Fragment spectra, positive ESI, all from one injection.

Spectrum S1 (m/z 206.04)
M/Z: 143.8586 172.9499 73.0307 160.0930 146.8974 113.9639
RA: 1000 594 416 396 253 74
Reads as inorganic or metal-containing ion. This scan alone may not settle the call. Eluted at 1176 s.

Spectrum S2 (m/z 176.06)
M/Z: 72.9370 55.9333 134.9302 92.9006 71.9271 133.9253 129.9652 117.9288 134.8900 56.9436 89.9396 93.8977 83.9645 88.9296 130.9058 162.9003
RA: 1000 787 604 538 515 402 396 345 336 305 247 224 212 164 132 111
Reads as inorganic or metal-containing ion. Eluted at 1179 s.

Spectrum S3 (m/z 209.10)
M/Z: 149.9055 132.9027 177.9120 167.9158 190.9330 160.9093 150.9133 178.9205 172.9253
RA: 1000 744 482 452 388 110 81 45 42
Reads as inorganic or metal-containing ion. Eluted at 1181 s.

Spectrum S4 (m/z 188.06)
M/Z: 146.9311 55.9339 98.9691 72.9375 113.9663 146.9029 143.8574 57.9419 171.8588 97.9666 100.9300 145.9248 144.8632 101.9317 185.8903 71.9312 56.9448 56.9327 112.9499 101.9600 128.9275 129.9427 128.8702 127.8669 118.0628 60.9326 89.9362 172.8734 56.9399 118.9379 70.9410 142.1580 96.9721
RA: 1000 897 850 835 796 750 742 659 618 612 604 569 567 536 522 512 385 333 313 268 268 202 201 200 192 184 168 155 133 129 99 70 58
Reads as inorganic or metal-containing ion. This scan alone may not settle the call. Eluted at 1181 s.

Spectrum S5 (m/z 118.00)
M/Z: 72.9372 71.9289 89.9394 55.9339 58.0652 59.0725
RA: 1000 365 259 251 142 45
Reads as inorganic or metal-containing ion. Eluted at 1183 s.

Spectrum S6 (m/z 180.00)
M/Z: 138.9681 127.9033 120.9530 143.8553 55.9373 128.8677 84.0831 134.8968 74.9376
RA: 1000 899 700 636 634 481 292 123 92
Reads as inorganic or metal-containing ion. This scan alone may not settle the call. Eluted at 1183 s.

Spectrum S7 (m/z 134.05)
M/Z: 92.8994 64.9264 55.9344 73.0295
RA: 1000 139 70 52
Reads as inorganic or metal-containing ion. Eluted at 1184 s.

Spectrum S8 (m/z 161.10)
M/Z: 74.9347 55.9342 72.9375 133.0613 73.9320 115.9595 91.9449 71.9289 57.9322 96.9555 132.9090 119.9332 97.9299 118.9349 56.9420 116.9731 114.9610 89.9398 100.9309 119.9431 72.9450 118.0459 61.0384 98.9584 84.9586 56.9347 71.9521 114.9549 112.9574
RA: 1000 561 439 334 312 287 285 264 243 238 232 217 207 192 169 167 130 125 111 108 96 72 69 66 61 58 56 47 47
Reads as inorganic or metal-containing ion. This scan alone may not settle the call. Eluted at 1185 s.

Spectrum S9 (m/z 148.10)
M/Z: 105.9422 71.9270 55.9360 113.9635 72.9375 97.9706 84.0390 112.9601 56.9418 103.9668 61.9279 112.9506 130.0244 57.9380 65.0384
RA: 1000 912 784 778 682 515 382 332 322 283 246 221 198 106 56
Reads as inorganic or metal-containing ion. This scan alone may not settle the call. Eluted at 1187 s.

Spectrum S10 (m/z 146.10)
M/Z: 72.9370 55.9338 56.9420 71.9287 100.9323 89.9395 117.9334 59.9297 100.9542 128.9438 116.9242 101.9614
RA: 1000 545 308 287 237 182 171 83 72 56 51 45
Reads as inorganic or metal-containing ion. Eluted at 1187 s.

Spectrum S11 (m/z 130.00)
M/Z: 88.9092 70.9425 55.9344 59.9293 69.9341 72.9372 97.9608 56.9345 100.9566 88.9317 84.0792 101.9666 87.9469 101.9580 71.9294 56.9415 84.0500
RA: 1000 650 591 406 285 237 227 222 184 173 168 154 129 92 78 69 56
Reads as inorganic or metal-containing ion. Eluted at 1188 s.

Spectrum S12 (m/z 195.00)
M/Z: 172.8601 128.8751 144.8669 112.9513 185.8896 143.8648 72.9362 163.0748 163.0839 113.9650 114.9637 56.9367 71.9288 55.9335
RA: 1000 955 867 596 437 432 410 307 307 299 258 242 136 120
Reads as inorganic or metal-containing ion. Eluted at 1188 s.

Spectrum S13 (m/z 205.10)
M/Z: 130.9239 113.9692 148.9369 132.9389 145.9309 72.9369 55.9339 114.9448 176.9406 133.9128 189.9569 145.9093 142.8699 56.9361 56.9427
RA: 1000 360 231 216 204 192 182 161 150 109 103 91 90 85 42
Reads as inorganic or metal-containing ion. Eluted at 1190 s.

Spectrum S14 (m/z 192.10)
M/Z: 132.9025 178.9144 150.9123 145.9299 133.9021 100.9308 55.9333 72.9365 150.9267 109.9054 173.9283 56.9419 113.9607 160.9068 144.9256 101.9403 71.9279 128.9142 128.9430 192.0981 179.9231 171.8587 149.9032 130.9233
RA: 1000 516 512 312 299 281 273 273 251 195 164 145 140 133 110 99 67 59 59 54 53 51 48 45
Reads as inorganic or metal-containing ion. The spectrum may be mixed. Eluted at 1192 s.

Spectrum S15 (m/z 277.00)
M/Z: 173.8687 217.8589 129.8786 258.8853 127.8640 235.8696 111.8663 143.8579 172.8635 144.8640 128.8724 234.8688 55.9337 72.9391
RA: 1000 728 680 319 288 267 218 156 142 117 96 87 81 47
Reads as inorganic or metal-containing ion. Eluted at 1193 s.

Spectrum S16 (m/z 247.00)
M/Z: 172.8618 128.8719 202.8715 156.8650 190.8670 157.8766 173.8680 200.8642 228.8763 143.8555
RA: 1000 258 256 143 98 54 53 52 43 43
Reads as inorganic or metal-containing ion. Eluted at 1194 s.

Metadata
Source: Mus musculus
Acquired on: ABI Sciex 5600 TripleTOF
Preparation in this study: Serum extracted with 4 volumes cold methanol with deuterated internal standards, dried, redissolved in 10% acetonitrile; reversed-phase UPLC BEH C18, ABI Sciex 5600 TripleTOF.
Material: serum
Treatment: none (chow diet)
Genotype: wild type
This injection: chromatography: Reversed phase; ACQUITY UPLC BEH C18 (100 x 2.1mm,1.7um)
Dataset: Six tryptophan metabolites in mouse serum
